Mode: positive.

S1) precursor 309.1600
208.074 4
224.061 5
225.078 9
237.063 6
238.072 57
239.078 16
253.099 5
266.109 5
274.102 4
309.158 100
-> Ion C19H21N2O2+, likely [M+H]+ of C19H20N2O2; structure open. Observed at 310 s.
Peaks:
  m/z 208.074 C14H10NO+
  m/z 225.078 C14H11NO2+•
  m/z 238.072 C14H10N2O2+•
  m/z 309.158 precursor
Possible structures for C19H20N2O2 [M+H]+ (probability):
  1-(butylamino)-4-(methylamino)anthracene-9,10-dione, CCCCNc1ccc(NC)c2c1C(=O)c1ccccc1C2=O, p=0.14
  Phenazin SA, COc1cccc2nc3c(OC)ccc(CC=C(C)C)c3nc12, p=0.12
  something else, p=0.74

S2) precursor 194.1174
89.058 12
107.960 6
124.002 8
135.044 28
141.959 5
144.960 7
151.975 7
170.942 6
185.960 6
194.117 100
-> Best ion formula, uncertain: C11H16NO2+. Observed at 334 s.

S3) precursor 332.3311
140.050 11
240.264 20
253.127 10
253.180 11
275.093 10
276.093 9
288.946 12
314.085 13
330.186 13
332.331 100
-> Best ion formula, uncertain: C23H42N+. Observed at 316 s.

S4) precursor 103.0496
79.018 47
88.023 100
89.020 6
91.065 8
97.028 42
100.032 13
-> Best ion formula, uncertain: C3H7N2O2+. This scan alone may not settle the call. Much of the strong signal is not assigned to this ion. Observed at 283 s.

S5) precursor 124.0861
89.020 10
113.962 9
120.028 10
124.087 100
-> Best ion formula, uncertain: C6H10N3+. Observed at 365 s.

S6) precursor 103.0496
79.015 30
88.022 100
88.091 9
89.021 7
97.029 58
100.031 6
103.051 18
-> Best ion formula, uncertain: C3H7N2O2+. This scan alone may not settle the call. Much of the strong signal is not assigned to this ion. Observed at 290 s.

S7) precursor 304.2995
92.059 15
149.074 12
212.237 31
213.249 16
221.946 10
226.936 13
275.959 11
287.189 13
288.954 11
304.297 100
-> Composition C21H38N+; not identified further. Observed at 252 s.

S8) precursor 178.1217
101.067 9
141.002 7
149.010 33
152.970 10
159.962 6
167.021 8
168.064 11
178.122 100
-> Best ion formula, uncertain: C11H16NO+. This scan alone may not settle the call. Observed at 289 s.

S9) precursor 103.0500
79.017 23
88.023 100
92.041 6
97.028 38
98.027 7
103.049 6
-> Best ion formula, uncertain: C3H7N2O2+. This scan alone may not settle the call. Much of the strong signal is not assigned to this ion. Observed at 369 s.

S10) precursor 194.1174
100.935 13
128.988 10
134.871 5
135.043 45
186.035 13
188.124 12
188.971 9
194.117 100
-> Best ion formula, uncertain: C11H16NO2+. Observed at 337 s.

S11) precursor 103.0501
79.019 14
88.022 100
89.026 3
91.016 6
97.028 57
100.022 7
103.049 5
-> Best ion formula, uncertain: C3H7N2O2+. This scan alone may not settle the call. Much of the strong signal is not assigned to this ion. Observed at 325 s.

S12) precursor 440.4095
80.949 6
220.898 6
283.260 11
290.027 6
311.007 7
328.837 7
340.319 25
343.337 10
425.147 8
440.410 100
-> Best ion formula, uncertain: C27H54NO3+. Observed at 330 s.

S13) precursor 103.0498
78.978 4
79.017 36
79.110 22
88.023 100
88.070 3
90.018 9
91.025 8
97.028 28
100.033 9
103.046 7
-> Best ion formula, uncertain: C3H7N2O2+. This scan alone may not settle the call. Much of the strong signal is not assigned to this ion. Observed at 334 s.

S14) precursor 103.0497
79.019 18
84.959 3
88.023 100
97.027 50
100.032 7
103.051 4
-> Best ion formula, uncertain: C3H7N2O2+. This scan alone may not settle the call. Much of the strong signal is not assigned to this ion. Observed at 262 s.

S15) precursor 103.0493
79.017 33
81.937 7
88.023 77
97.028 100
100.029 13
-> Best ion formula, uncertain: C3H7N2O2+. This scan alone may not settle the call. Much of the strong signal is not assigned to this ion. Observed at 351 s.

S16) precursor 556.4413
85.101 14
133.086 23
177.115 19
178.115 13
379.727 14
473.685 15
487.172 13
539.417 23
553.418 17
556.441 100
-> Best ion formula, uncertain: C28H62NO9+. Observed at 342 s.

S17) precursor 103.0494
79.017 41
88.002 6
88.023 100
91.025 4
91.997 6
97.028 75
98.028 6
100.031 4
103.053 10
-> Best ion formula, uncertain: C3H7N2O2+. This scan alone may not settle the call. Much of the strong signal is not assigned to this ion. Observed at 361 s.

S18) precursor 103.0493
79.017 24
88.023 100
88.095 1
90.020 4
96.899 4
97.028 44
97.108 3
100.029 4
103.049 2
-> Best ion formula, uncertain: C3H7N2O2+. This scan alone may not settle the call. Much of the strong signal is not assigned to this ion. Observed at 263 s.

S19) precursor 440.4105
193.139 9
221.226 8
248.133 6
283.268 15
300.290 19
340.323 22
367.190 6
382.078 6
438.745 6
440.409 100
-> Best ion formula, uncertain: C27H54NO3+. This scan alone may not settle the call. Observed at 328 s.

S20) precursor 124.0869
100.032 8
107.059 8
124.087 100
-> Composition C6H10N3+; not identified further. This scan alone may not settle the call. Observed at 354 s.

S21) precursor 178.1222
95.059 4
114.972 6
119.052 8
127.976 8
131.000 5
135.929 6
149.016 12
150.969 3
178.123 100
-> Composition C11H16NO+; not identified further. This scan alone may not settle the call. Observed at 292 s.

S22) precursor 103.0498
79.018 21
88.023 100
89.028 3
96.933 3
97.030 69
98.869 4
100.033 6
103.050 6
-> Best ion formula, uncertain: C3H7N2O2+. This scan alone may not settle the call. Much of the strong signal is not assigned to this ion. Observed at 330 s.

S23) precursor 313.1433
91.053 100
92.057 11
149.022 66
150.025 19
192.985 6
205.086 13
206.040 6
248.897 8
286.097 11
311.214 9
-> Composition C19H21O4+; not identified further. This scan alone may not settle the call. Much of the strong signal is not assigned to this ion. Observed at 302 s.

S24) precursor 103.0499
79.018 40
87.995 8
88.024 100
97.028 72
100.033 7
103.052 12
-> Best ion formula, uncertain: C3H7N2O2+. This scan alone may not settle the call. Much of the strong signal is not assigned to this ion. Observed at 315 s.

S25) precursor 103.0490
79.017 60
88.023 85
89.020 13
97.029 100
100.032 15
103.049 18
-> Unassigned. Observed at 366 s.

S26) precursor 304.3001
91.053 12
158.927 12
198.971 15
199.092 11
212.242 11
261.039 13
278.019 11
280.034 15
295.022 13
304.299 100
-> Best ion formula, uncertain: C21H38N+. Observed at 254 s.

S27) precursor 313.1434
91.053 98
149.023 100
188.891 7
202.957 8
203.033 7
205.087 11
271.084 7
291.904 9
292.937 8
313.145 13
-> Likely Benzyl butyl phthalate, CCCCOC(=O)c1ccccc1C(=O)OCc1ccccc1 or a close isomer (C19H20O4, [M+H]+). This scan alone may not settle the call. Observed at 301 s.
Peaks:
  m/z 91.053 C7H7+
  m/z 149.023 C8H5O3+
  m/z 203.033 C11H7O4+
  m/z 313.145 precursor
Possible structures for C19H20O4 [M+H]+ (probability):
  Benzyl butyl phthalate, CCCCOC(=O)c1ccccc1C(=O)OCc1ccccc1, p=0.85
  something else, p=0.15

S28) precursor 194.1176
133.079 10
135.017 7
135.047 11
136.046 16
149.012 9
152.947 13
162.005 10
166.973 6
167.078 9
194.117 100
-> Best ion formula, uncertain: C11H16NO2+. Observed at 270 s.

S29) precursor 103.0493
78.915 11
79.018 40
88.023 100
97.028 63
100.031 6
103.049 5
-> Best ion formula, uncertain: C3H7N2O2+. This scan alone may not settle the call. Much of the strong signal is not assigned to this ion. Observed at 332 s.

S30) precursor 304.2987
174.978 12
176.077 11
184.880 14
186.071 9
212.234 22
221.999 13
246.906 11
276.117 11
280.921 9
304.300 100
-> Best ion formula, uncertain: C21H38N+. Observed at 255 s.

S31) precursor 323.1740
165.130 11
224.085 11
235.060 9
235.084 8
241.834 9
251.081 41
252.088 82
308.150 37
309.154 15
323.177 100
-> Ion C20H23N2O2+, likely [M+H]+ of C20H22N2O2; structure open. Class: Anthracenes. Observed at 370 s.
Peaks:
  m/z 235.084 C15H11N2O+ loss of C5H12O
  m/z 251.081 C15H11N2O2+ loss of C5H12
  m/z 252.088 C15H12N2O2+•
  m/z 308.150 C19H20N2O2+•
  m/z 323.177 precursor
Possible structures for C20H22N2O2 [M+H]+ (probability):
  1-(methylamino)-4-(pentylamino)anthracene-9,10-dione, CCCCCNc1ccc(NC)c2c1C(=O)c1ccccc1C2=O, p=0.38
  something else, p=0.62

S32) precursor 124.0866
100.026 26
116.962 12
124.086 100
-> Best ion formula, uncertain: C6H10N3+. This scan alone may not settle the call. Observed at 339 s.

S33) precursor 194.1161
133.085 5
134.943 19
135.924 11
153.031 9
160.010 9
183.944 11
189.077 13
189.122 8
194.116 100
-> Best ion formula, uncertain: C11H16NO2+. This scan alone may not settle the call. Observed at 367 s.

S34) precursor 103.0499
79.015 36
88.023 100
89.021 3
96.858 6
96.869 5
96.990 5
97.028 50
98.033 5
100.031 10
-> Best ion formula, uncertain: C3H7N2O2+. This scan alone may not settle the call. Much of the strong signal is not assigned to this ion. Observed at 311 s.

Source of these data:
Source: Mus musculus
Acquired on: maXis
Health: autism spectrum disorder model
Study: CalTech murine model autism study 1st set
